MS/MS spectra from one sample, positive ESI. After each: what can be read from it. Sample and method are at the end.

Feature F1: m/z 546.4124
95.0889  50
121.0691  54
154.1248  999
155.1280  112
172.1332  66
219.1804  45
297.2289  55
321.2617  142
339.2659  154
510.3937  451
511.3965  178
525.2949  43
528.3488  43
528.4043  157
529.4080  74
Losses from the precursor: H2O to 528.4043, 2 H2O to 510.3937. Fragments with one fitting formula: 154.1248 C9H16NO+. Retention 6.5 min.

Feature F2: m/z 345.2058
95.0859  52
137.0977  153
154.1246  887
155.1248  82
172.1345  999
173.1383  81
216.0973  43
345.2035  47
Fragments with one fitting formula: 154.1246 C9H16NO+, 137.0977 C9H13O+, 95.0859 C7H11+. Retention 1.2 min.

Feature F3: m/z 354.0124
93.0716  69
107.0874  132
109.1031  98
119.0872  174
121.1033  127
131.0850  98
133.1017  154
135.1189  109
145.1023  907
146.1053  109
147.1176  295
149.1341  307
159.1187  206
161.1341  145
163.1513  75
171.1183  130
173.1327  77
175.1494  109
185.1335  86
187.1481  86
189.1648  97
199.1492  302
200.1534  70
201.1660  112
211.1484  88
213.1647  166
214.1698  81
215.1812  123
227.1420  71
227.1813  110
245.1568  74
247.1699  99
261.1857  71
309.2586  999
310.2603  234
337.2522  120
Fragments with one fitting formula: 149.1341 C11H17+, 147.1176 C11H15+, 145.1023 C11H13+, 135.1189 C10H15+, 133.1017 C10H13+, 121.1033 C9H13+, 119.0872 C9H11+, 109.1031 C8H13+, 107.0874 C8H11+, 93.0716 C7H9+. Retention 5.6 min.

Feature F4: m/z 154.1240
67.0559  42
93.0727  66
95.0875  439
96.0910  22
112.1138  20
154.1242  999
Tentative composition C9H16NO+. Possibly formed in the source. Retention 3.4 min.

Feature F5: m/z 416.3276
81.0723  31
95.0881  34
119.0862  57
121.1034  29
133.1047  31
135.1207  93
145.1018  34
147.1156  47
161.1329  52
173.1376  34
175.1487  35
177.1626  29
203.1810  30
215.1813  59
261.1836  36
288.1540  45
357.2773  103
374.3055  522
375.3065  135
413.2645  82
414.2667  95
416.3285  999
Fragments with one fitting formula: 145.1018 C11H13+, 119.0862 C9H11+. Retention 5.5 min.

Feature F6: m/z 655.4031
133.0851  11
302.1749  9
311.1996  7
316.1856  15 C23H24O+•
653.3748  10
655.4036  999 C33H60NaO11+ precursor
Tentative composition C33H60NaO11+. This ion alone may not settle the call. Retention 6.4 min.

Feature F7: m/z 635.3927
95.0863  75 C7H11+
102.0669  75
119.0495  111 C8H7O+
128.9558  65
144.0785  90
145.1021  192 C11H13+
147.0455  999 C9H7O2+
147.1186  81 C11H15+
148.0492  148
149.1337  66 C11H17+
159.1180  138 C12H15+
161.1332  168 C12H17+
165.0538  152
175.1483  94 C13H19+
187.1499  352 C14H19+
189.1639  116 C14H21+
191.1835  92
201.1651  179 C15H21+
203.1810  129 C15H23+
205.1624  69
213.1651  70 C16H21+
215.1783  177
217.1976  82 C16H25+
219.1707  86
233.1898  133
235.1724  124 C15H23O2+
247.1716  109 C16H23O2+
251.1788  73
279.2121  81 C21H27+
283.2411  66
407.3329  370 C29H43O+
408.3307  197
425.3375  67
435.3292  150 C30H43O2+
453.3380  192 C30H45O3+
616.4017  94
Tentatively CC1(C)CCC2(C(=O)O)CCC3(C)C(=CCC4C5(C)CC(O)C(O)C(C)(COC(=O)C=Cc6ccc(O)cc6)C5CCC43C)C2C1 or a related isomer (C39H54O7, [M+H]+). Retention 6.5 min.
Chance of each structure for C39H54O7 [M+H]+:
  7% 3-O-Coumaroylarjunolic acid, CC1(C)CCC2(C(=O)O)CCC3(C)C(=CCC4C5(C)CC(O)C(OC(=O)C=Cc6ccc(O)cc6)C(C)(CO)C5CCC43C)C2C1
  5% 3-O-trans-p-coumaroyltormentic acid, CC1CCC2(C(=O)O)CCC3(C)C(=CCC4C5(C)CC(O)C(OC(=O)C=Cc6ccc(O)cc6)C(C)(C)C5CCC43C)C2C1(C)O
  4% 3-O-Coumaroylasiatic acid, CC1CCC2(C(=O)O)CCC3(C)C(=CCC4C5(C)CC(O)C(OC(=O)C=Cc6ccc(O)cc6)C(C)(CO)C5CCC43C)C2C1C
  4% CC1(C)CCC2(C(=O)O)CCC3(C)C(=CCC4C5(C)CC(O)C(O)C(C)(COC(=O)C=Cc6ccc(O)cc6)C5CCC43C)C2C1
  80% other

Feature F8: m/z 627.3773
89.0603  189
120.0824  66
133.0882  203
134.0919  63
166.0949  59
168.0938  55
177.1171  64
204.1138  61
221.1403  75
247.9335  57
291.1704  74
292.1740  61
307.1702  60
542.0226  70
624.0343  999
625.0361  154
Fragments with one fitting formula: 120.0824 C8H10N+, 89.0603 C4H9O2+. Retention 4.5 min.

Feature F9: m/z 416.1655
103.0404  50 C4H7O3+
129.1001  44
158.1182  45 C8H16NO2+
193.1324  45
207.1168  43 C8H19N2O2S+
235.0892  53 C15H11N2O+
237.1040  999 C15H13N2O+
238.1083  183
263.1220  131 C14H19N2OS+
264.1244  58
285.0684  94
368.1964  215
369.1949  50
416.1664  56 C21H26N3O4S+ precursor
Tentatively O=S1c2cc(O)ccc2N=C(N2CCN(CCOCCO)CC2)c2ccccc21 (C21H25N3O4S, [M+H]+). Class: Benzothiazepines. Retention 2.9 min.
Chance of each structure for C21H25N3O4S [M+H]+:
  53% O=S1c2cc(O)ccc2N=C(N2CCN(CCOCCO)CC2)c2ccccc21
  3% O=S1c2ccccc2N=C(N2CCN(CCOCCO)CC2)c2cc(O)ccc21 (in silico)
  44% other

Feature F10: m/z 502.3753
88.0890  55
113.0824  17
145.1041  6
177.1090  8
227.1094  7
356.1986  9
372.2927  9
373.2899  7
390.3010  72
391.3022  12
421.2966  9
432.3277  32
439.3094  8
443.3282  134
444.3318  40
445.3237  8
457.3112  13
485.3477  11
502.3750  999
Fragments with one fitting formula: 113.0824 C4H9N4+. Ranked ion formulas (unconfirmed): C28H48N5O3+ (77% of fragment height). Retention 4.9 min.

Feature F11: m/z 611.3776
89.0616  7 C4H9O2+
133.0880  8 C6H13O3+
199.0997  6
315.1810  7
316.1871  101
317.1903  20
609.3866  15
611.3765  999 C31H56NaO10+ precursor
C31H56NaO10+; most likely C31H56O10 as [M+Na]+. No structure assigned. This ion alone may not settle the call. Retention 6.4 min.

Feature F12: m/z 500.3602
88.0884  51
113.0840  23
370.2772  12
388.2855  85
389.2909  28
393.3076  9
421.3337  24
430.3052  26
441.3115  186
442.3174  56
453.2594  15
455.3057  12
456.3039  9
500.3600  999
Ranked ion formulas (unconfirmed): C27H50NO7+ (75% of fragment height). Assuming C27H50NO7+: fragment formulas: 455.3057 C25H43O7+, 421.3337 C26H45O4+, 370.2772 C24H36NO2+. Retention 4.7 min.

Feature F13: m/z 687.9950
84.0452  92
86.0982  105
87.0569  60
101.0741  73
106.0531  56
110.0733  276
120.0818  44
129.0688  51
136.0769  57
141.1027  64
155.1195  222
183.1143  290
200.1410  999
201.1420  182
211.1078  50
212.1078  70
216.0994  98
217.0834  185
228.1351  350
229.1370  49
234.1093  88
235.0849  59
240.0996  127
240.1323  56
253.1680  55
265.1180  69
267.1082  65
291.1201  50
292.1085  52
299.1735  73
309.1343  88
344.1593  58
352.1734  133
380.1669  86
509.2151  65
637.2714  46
Fragments with one fitting formula: 87.0569 C3H7N2O+, 86.0982 C5H12N+, 84.0452 C4H6NO+. Retention 3.1 min.

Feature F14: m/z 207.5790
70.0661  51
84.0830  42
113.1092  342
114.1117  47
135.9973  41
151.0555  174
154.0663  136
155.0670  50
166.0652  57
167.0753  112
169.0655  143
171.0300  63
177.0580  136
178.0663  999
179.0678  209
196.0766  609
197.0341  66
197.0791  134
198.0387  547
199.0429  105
Unknown. Retention 3.5 min.

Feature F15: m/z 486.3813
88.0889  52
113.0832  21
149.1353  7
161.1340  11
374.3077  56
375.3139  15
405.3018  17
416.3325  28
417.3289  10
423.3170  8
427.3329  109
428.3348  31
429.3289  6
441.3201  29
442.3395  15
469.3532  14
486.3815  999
Ranked ion formulas (unconfirmed): C27H52NO6+ (77% of fragment height). Assuming C27H52NO6+: fragments: 469.3532 C27H49O6+, 423.3170 C25H43O5+, 405.3018 C25H41O4+, 374.3077 C24H40NO2+, 161.1340 C12H17+. Retention 5.4 min.

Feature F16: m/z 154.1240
67.0567  252
72.0464  63
77.0405  72
79.0560  136 C6H7+ loss of C3H9NO
80.0512  71 C5H6N+ loss of C4H10O
81.0724  88
83.0869  43 C6H11+ loss of C3H5NO
91.0563  999
92.0581  42
93.0718  420 C7H9+ loss of C2H7NO
95.0504  68 C6H7O+ loss of C3H9N
95.0871  694 C7H11+ loss of C2H5NO
108.0840  61
109.1030  219 C8H13+ loss of CH3NO
110.0991  167
112.1140  50 C7H14N+ loss of C2H2O
117.0712  73
119.0865  279 C9H11+ loss of H2O + NH3
126.1289  49 C8H16N+ loss of CO
136.1132  368 C9H14N+ loss of H2O
137.0976  551 C9H13O+ loss of NH3
138.1010  99
154.1243  784 C9H16NO+ precursor
Tentatively gabapentin, NCC1(CC(=O)O)CCCCC1 (C9H17NO2, [M+H-H2O]+). Retention 0.9 min.
Chance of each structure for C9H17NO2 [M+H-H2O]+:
  68% gabapentin, NCC1(CC(=O)O)CCCCC1
  32% other

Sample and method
Sample origin: Homo sapiens
Instrument: maXis
Preparation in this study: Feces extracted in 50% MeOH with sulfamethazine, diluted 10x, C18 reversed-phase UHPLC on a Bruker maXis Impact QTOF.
Sample metadata: treatment: with buffer; material: feces; method: C18 RP-UHPLC, Bruker maXis Impact; clinical group: HIV infection with opioid and methamphetamine addiction; extract: 50% methanol
Project: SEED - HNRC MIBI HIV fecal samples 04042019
